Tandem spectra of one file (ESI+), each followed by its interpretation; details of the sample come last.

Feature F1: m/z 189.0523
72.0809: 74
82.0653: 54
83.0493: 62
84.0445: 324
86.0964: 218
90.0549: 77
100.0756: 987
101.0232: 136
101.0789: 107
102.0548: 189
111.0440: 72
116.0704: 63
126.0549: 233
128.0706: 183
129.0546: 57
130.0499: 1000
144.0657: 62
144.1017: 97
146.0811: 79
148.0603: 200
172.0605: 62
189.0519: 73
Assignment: Low-mass fragments fit 130.0499 C5H8NO3+, 111.0440 C6H7O2+, 102.0548 C4H8NO2+, 101.0232 C4H5O3+, 90.0549 C3H8NO2+, 84.0445 C4H6NO+, 83.0493 C5H7O+, 82.0653 C5H8N+, 72.0809 C4H10N+. Retention 23 s.

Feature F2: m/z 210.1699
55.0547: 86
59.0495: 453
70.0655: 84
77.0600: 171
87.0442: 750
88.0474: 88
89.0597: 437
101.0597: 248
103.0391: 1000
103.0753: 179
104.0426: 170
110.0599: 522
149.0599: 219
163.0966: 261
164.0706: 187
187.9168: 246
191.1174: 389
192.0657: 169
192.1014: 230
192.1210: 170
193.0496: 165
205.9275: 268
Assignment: Best ion formula, uncertain: C9H24NO4+. Retention 32 s.
Peaks:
103.0753 C5H11O2+
103.0391 C4H7O3+
101.0597 C5H9O2+
89.0597 C4H9O2+
87.0442 C4H7O2+
77.0600 C3H9O2+
59.0495 C3H7O+
55.0547 C4H7+

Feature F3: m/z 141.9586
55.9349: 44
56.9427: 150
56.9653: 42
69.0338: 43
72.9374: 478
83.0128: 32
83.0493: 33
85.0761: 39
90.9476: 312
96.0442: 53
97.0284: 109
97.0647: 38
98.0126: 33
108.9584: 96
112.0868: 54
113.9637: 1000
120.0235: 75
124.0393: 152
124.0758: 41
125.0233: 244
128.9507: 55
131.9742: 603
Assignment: Reads as inorganic or metal-containing ion. Retention 26 s.

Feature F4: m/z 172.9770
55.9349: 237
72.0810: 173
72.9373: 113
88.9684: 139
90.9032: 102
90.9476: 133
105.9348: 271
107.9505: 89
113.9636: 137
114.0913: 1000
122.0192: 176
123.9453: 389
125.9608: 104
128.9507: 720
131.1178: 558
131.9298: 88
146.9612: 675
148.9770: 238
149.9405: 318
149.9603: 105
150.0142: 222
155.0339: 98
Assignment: Reads as inorganic or metal-containing ion. Retention 27 s.

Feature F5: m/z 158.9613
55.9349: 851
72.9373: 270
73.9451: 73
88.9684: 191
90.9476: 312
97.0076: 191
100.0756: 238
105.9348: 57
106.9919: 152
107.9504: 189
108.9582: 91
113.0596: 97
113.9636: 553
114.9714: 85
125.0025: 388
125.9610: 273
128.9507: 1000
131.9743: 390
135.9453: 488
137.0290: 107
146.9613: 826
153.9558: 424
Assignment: Reads as inorganic or metal-containing ion. Retention 34 s.

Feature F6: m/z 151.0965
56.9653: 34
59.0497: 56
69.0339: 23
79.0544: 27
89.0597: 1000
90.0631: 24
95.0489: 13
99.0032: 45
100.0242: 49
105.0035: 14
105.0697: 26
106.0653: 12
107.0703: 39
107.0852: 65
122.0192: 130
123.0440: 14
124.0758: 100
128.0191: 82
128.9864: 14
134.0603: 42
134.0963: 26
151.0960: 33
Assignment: Likely formula C6H14O4 ([M+H]+, ion C6H15O4+). This scan alone may not settle the call. Retention 24 s.
Peaks:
151.0960 precursor
89.0597 C4H9O2+ loss of C2H6O2
59.0497 C3H7O+ loss of C3H8O3
Structure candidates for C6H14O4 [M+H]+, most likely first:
Triethylene glycol, OCCOCCOCCO, p=0.47
other, p=0.53

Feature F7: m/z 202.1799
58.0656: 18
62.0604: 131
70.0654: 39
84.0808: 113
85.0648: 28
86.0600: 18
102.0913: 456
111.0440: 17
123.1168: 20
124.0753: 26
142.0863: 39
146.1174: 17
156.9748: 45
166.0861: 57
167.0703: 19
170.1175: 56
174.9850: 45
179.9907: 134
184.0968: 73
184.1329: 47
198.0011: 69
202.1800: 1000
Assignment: Likely formula C11H23NO2 ([M+H]+, ion C11H24NO2+). Retention 17 s.
Peaks:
202.1800 precursor
123.1168 C9H15+ loss of C2H9NO2
102.0913 C5H12NO+
85.0648 C5H9O+
84.0808 C5H10N+
70.0654 C4H8N+
62.0604 C2H8NO+
Structure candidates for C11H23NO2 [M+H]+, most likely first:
4-Hydroxy-1-(2-hydroxyethyl)-2,2,6,6-tetramethylpiperidine, CC1(C)CC(O)CC(C)(C)N1CCO, p=0.20
other, p=0.80

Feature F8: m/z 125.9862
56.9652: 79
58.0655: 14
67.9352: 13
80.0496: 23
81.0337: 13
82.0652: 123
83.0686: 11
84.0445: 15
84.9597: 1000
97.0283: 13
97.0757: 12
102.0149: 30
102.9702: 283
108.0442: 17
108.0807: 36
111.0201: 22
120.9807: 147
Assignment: Likely calcium adduct ion: CaC3H4NO2+. Retention 34 s.

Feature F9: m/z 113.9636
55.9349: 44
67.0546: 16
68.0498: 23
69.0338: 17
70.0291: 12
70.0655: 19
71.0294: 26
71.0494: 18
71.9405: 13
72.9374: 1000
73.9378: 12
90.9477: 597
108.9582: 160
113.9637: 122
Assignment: Likely iron adduct ion: FeC2H4NO+. Retention 33 s.

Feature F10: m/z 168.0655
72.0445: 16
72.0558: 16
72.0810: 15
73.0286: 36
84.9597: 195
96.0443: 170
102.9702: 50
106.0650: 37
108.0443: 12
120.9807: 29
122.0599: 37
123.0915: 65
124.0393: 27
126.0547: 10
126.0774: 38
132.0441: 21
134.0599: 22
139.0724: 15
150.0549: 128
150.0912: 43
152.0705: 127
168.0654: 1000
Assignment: Best ion formula, uncertain: C8H10NO3+. Retention 17 s.

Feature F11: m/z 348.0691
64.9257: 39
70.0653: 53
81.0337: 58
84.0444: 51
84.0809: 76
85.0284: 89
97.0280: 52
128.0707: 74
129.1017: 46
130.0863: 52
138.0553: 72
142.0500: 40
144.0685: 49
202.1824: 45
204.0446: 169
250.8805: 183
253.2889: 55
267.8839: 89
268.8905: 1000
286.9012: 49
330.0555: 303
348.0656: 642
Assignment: Low-mass fragments fit 138.0553 C7H8NO2+, 130.0863 C6H12NO2+, 128.0707 C6H10NO2+, 85.0284 C4H5O2+, 84.0809 C5H10N+, 84.0444 C4H6NO+, 81.0337 C5H5O+, 70.0653 C4H8N+. Retention 19 s.

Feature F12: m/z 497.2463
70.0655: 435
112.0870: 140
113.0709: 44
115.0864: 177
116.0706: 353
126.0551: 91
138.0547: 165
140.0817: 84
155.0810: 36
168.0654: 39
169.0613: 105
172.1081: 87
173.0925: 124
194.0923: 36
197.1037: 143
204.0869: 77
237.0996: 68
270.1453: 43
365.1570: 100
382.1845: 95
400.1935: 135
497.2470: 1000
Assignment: Low-mass fragments fit 140.0817 C6H10N3O+, 126.0551 C6H8NO2+, 116.0706 C5H10NO2+, 115.0864 C5H11N2O+, 113.0709 C5H9N2O+, 70.0655 C4H8N+. Retention 27 s.

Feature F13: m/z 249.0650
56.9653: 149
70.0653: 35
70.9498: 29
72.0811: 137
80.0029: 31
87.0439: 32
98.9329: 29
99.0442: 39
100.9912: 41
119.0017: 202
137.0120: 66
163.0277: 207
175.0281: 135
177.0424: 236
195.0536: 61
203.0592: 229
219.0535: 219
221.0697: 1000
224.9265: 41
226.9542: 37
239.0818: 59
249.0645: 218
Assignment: Likely calcium adduct ion: CaC8H17O6+. Retention 32 s.

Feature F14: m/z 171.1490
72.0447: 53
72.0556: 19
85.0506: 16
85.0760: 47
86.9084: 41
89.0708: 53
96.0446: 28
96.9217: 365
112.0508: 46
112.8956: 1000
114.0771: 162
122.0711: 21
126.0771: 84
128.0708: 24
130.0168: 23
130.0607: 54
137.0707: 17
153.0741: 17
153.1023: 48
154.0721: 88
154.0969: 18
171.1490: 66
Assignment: Best ion formula, uncertain: C9H19N2O+. This scan alone may not settle the call. Much of the strong signal is not assigned to this ion. Retention 14 s.

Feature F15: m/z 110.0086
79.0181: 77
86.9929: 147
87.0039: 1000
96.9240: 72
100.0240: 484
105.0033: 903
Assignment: Likely magnesium adduct ion: MgC3H4NO2+. Retention 15 s.

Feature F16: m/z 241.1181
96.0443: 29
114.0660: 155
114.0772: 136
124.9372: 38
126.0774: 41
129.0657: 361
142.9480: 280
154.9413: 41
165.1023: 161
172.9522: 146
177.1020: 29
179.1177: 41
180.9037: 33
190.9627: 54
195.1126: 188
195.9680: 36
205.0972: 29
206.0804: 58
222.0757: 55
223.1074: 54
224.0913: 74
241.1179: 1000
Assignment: Composition C11H17N2O4+; not identified further. Retention 18 s.

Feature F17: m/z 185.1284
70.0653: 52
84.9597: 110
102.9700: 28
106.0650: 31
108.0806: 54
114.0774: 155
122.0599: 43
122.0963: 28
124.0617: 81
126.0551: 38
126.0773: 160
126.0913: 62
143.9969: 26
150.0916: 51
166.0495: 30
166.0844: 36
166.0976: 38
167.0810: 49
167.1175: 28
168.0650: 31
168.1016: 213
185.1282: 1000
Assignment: Composition C9H17N2O2+; not identified further. Retention 18 s.

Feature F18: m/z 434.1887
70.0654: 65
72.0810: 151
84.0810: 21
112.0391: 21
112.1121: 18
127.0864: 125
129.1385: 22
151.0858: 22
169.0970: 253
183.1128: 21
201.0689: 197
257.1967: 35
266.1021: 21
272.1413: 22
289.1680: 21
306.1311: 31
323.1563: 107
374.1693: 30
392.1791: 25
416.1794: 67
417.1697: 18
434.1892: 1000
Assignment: Likely formula C17H31N5O4S2 ([M+H]+, ion C17H32N5O4S2+). Class: Carboxylic acids and derivatives. Retention 25 s.
Peaks:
434.1892 precursor
416.1794 C17H30N5O3S2+ loss of H2O
392.1791 C15H30N5O3S2+ loss of C2H2O
323.1563 C12H27N4O2S2+
306.1311 C12H24N3O2S2+
289.1680 C12H25N4O2S+
272.1413 C12H22N3O2S+
266.1021 C14H20NS2+
257.1967 C12H25N4O2+
183.1128 C9H15N2O2+
169.0970 C8H13N2O2+
151.0858 C8H11N2O+
129.1385 C7H17N2+
127.0864 C6H11N2O+
112.1121 C7H14N+
112.0391 C5H6NO2+
84.0810 C5H10N+
72.0810 C4H10N+
70.0654 C4H8N+

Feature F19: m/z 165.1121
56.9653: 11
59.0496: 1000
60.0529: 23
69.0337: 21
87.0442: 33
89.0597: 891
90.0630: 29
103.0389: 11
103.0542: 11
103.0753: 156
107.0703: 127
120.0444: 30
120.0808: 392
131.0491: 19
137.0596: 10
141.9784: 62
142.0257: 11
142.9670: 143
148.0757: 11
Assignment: Low-mass fragments fit 120.0808 C8H10N+, 107.0703 C4H11O3+, 103.0753 C5H11O2+, 89.0597 C4H9O2+, 59.0496 C3H7O+. Retention 31 s.

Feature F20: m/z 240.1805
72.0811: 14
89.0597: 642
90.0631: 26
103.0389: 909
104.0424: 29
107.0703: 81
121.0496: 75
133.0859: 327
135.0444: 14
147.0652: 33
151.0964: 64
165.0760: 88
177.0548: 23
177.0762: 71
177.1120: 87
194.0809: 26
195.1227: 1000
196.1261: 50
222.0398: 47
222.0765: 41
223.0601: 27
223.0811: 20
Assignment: Likely formula C10H22O5 ([M+NH4]+, ion C10H26NO5+). Retention 30 s.
Peaks:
195.1227 C8H19O5+ loss of C2H7N
177.1120 C8H17O4+ loss of C2H9NO
151.0964 C6H15O4+ loss of C4H11NO
121.0496 C4H9O4+
107.0703 C4H11O3+
103.0389 C4H7O3+
89.0597 C4H9O2+

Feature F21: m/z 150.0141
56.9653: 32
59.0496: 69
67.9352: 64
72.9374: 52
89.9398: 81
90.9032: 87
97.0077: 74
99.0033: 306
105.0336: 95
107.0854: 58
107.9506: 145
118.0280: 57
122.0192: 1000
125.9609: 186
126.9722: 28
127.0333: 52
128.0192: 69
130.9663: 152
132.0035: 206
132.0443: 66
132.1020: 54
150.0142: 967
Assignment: Precursor loses H2O to 132.0035, CO to 122.0192. Retention 33 s.

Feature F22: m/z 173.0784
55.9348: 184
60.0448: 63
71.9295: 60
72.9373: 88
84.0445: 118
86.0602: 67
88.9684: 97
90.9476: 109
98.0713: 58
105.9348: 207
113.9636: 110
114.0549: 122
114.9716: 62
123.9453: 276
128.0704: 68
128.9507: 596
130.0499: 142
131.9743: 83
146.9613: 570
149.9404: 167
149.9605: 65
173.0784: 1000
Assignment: Reads as inorganic or metal-containing ion. Retention 22 s.

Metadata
Sample origin: Homo sapiens
MS platform: Q Exactive
Preparation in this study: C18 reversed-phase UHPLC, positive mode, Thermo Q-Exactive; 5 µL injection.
Time: 19:00
Method: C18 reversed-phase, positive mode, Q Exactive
Dataset: SEED - - part 1 Jan 2018
Accession: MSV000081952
